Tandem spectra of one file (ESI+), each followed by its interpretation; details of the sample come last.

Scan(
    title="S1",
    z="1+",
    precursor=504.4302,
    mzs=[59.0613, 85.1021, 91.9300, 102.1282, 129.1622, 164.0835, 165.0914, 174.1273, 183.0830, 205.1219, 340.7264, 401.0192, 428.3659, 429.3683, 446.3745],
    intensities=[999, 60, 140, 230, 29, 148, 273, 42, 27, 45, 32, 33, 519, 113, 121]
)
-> Low-mass fragments fit 102.1282 C6H16N+, 85.1021 C6H13+, 59.0613 C2H7N2+. RT = 374 s

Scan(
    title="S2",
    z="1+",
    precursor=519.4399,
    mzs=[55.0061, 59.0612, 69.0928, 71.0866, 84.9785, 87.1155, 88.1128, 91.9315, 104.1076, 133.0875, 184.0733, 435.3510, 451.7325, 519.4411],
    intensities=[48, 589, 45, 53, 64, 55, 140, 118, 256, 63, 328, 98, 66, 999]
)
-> Low-mass fragments fit 104.1076 C5H14NO+, 88.1128 C5H14N+, 71.0866 C5H11+, 59.0612 C2H7N2+. Possible markers: 104.1076 (choline). RT = 374 s

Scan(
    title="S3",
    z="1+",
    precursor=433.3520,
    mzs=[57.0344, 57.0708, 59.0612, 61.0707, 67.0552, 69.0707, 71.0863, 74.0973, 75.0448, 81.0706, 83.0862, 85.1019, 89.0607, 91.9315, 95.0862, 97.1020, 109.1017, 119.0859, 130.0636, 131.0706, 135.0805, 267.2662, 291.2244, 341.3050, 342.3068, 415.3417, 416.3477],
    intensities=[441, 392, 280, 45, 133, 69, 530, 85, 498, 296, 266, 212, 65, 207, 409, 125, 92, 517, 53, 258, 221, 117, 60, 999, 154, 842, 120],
    assignment=["C3H5O+", "C4H9+", "", "", "C5H7+", "C5H9+", "C5H11+", "", "C3H7O2+", "C6H9+", "C6H11+", "C6H13+", "", "", "C7H11+", "C7H13+", "C8H13+", "C9H11+", "", "C6H11O3+", "C9H11O+", "", "", "C21H41O3+ (C3H8O3 lost)", "", "C24H47O5+ (H2O lost)", ""]
)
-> Tentatively 3-(2,3-Dihydroxypropoxy)-2-hydroxypropyl stearate, CCCCCCCCCCCCCCCCCC(=O)OCC(O)COCC(O)CO or a related isomer (C24H48O6, [M+H]+). Likely class: Glycerolipids. Estimated probability 0.52. RT = 375 s.
Possible structures for C24H48O6 [M+H]+ (probability): 3-(2,3-Dihydroxypropoxy)-2-hydroxypropyl stearate, CCCCCCCCCCCCCCCCCC(=O)OCC(O)COCC(O)CO: 0.40; CCCCCCCCCCCCCCCCCC(=O)OC(CO)COCC(O)CO: 0.04; [2-(2,3-dihydroxypropoxy)-3-hydroxypropyl] octadecanoate, CCCCCCCCCCCCCCCCCC(=O)OCC(CO)OCC(O)CO: 0.03; something else: 0.53

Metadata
Organism: Homo sapiens
Instrument: Q-Exactive
Study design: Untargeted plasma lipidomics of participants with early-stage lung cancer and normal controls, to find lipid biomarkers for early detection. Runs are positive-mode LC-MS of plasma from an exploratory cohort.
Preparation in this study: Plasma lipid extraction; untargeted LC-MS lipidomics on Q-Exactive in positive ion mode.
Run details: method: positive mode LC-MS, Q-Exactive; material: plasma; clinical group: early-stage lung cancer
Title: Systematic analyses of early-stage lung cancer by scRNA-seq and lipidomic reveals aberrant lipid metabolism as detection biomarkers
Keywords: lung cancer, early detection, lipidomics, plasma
